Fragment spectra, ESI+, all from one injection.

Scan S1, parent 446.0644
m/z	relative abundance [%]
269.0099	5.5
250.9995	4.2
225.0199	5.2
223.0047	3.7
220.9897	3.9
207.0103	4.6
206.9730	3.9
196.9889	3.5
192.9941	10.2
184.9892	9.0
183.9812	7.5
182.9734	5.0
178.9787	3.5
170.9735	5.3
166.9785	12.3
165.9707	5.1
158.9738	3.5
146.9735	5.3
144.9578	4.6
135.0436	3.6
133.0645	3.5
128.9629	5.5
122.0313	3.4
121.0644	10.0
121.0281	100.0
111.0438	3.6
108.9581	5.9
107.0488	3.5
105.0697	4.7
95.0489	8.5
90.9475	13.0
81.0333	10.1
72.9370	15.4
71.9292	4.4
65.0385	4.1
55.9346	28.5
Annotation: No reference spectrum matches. Formula candidates: C19H16N3O8S+ (73% of fragment height). Small ions: 121.0644 C8H9O+, 95.0489 C6H7O+, 81.0333 C5H5O+. Retention time: 118 s.

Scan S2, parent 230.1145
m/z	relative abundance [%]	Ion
230.1149	100.0	C12H17NNaO2+ (precursor)
213.0745	20.8
212.0915	9.6
203.0697	19.8
195.0645	17.9
194.0809	10.2
184.0965	9.2
177.0541	28.3
173.1172	9.7
153.0543	21.2
151.0747	11.1	C9H11O2+
151.0389	13.4
149.0594	15.5	C9H9O2+
141.0906	24.3	C8H13O2+
139.0387	16.8
135.0439	10.0	C8H7O2+
130.0861	10.1	C6H12NO2+
125.0593	21.2	C7H9O2+
121.0281	38.4	C7H5O2+
111.0438	32.6	C6H7O2+
109.1011	31.1	C8H13+
105.0696	8.3	C8H9+
100.0392	9.0	C4H6NO2+
97.0283	8.0	C5H5O2+
95.0854	9.2	C7H11+
95.0490	13.0	C6H7O+
86.0961	33.2	C5H12N+
85.0283	10.8	C4H5O2+
83.0489	13.7	C5H7O+
81.0697	17.3	C6H9+
73.0282	8.2	C3H5O2+
69.0699	8.5	C5H9+
67.0541	23.8	C5H7+
57.0701	13.9	C4H9+
57.0337	10.6	C3H5O+
56.9650	12.0
Annotation: Tentative composition C12H17NNaO2+. Another ion of the same compound would help confirm this. Confidence 0.87. Retention time: 118 s.

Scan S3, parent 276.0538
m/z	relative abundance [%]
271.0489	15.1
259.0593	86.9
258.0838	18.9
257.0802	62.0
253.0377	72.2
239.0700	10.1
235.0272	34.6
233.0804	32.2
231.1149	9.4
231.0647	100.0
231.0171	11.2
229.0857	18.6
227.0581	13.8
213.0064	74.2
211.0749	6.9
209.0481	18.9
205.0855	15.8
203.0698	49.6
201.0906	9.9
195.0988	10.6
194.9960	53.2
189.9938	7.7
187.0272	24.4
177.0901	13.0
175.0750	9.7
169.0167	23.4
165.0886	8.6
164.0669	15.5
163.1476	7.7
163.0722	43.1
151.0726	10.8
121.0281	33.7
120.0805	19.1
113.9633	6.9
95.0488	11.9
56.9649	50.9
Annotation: Likely metal adduct ion. Confidence 0.65. Retention time: 120 s.

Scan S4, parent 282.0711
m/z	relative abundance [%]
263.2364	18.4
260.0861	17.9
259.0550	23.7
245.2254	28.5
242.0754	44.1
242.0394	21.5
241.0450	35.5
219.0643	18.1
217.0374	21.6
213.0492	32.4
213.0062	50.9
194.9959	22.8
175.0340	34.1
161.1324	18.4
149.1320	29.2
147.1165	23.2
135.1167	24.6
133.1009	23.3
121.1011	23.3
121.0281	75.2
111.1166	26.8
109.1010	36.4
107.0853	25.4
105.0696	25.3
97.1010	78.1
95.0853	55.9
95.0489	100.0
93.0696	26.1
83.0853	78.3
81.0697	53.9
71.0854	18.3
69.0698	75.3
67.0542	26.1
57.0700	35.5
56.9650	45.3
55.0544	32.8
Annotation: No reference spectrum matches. No formula scored well. Small ions: 95.0489 C6H7O+, 81.0697 C6H9+, 71.0854 C5H11+, 69.0698 C5H9+, 67.0542 C5H7+, 57.0700 C4H9+, 55.0544 C4H7+. Retention time: 120 s.

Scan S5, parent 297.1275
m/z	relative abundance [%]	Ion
297.1277	7.2	C9H18N6NaO4+ (precursor)
279.2310	13.1
267.1170	6.9	C8H16N6NaO3+
256.0253	9.8
252.0681	100.0
250.9384	8.0
249.1065	46.9	C8H14N6NaO2+
237.1065	66.6	C7H14N6NaO2+
235.0908	17.0	C7H12N6NaO2+
234.0581	6.5
233.0095	6.9
232.9277	10.5
210.0578	8.8
206.0631	47.6
205.0804	80.8	C6H10N6NaO+
187.0042	6.3
175.0705	6.5
173.0829	8.2
173.0543	58.9
164.0526	7.3
137.0790	11.2	C4H10N4Na+
136.0755	9.4
135.1166	7.6
130.0648	8.5
125.0963	6.5
121.0281	10.0
109.1010	9.9
107.0853	6.1
99.0801	13.3
97.1009	7.3
95.0854	17.0
93.0695	7.2
81.0697	17.0
71.0855	14.5	C5H11+
69.0698	11.5	C5H9+
67.0542	11.3	C5H7+
Annotation: Tentative composition C9H18N6NaO4+. This scan alone may not settle the call. Confidence 0.73. Retention time: 121 s.
Candidates for C9H18N6O4 [M+Na]+, with the chance of each: 8% COCN(CO)c1nc(N)nc(N(CO)COC)n1 (in silico); 5% COCN(COC)c1nc(N)nc(N(CO)CO)n1; 4% COCNc1nc(NCOC)nc(N(CO)CO)n1; 83% not listed

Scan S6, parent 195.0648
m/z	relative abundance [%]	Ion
195.0647	100.0	C10H11O4+ (precursor)
178.0858	73.3
177.0541	64.4	C10H9O3+
167.0698	13.8	C9H11O3+
167.0335	14.7	C8H7O4+
166.0858	13.6
165.0880	10.6
154.0484	14.1
153.0542	48.8	C8H9O3+
151.0749	10.7	C9H11O2+
150.0910	23.5
149.0594	45.7	C9H9O2+
140.0337	12.8
136.0386	28.1
135.0438	52.0	C8H7O2+
133.0645	10.8	C9H9O+
131.9740	23.9
125.0594	25.7	C7H9O2+
122.0961	10.9
121.0645	32.0	C8H9O+
121.0281	27.3	C7H5O2+
113.9634	29.6
112.0754	16.9
111.0438	13.1	C6H7O2+
109.0282	14.2	C6H5O2+
107.0489	74.7	C7H7O+
105.0696	11.9	C8H9+
97.0282	17.2	C5H5O2+
95.0852	13.8	C7H11+
95.0489	16.5	C6H7O+
93.0697	20.8	C7H9+
83.0489	12.3	C5H7O+
81.0697	17.4	C6H9+
79.0541	44.8	C6H7+
69.0698	9.6
56.9650	11.1
Annotation: C10H11O4+; most likely C10H10O4 as [M+H]+. No structure assigned. Confidence 0.84. Retention time: 122 s.

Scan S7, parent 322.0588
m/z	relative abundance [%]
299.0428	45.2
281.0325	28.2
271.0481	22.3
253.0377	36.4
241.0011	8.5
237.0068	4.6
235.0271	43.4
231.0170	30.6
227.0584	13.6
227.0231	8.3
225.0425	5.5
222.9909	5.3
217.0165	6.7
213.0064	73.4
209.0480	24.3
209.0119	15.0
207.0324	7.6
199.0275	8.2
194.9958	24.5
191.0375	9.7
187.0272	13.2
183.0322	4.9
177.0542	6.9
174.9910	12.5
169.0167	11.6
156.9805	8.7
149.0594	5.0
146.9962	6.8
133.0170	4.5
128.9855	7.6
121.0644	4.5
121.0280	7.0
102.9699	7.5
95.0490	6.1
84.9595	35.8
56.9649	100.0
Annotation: Likely calcium adduct ion: CaC13H16NO6+. Confidence 0.72. Retention time: 125 s.

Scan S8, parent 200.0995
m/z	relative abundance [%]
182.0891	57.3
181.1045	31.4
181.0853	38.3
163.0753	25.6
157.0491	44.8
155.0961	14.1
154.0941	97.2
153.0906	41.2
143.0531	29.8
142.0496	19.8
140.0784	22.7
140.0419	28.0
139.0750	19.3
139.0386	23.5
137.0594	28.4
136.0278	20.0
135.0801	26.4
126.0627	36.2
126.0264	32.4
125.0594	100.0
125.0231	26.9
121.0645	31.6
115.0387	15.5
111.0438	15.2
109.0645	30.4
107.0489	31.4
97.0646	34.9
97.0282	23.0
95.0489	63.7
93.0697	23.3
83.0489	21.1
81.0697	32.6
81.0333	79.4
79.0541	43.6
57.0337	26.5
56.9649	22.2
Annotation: C10H15O4+; most likely C10H14O4 as [M+H]+. No structure assigned. What was isolated is the M+1 isotope of that ion. Confidence 0.86. Retention time: 125 s.

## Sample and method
Sample origin: Alternaria
MS platform: Q Exactive
Study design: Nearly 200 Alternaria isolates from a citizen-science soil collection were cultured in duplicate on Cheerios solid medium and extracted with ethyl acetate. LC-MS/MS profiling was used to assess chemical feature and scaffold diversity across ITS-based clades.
Time: 3 weeks
Material: fungal culture extract
Extract: ethyl acetate
Method: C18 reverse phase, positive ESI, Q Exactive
Data set: Chemical and Genetic Fungal Diversity
Tags: LCMS, ALTERNARIA
MassIVE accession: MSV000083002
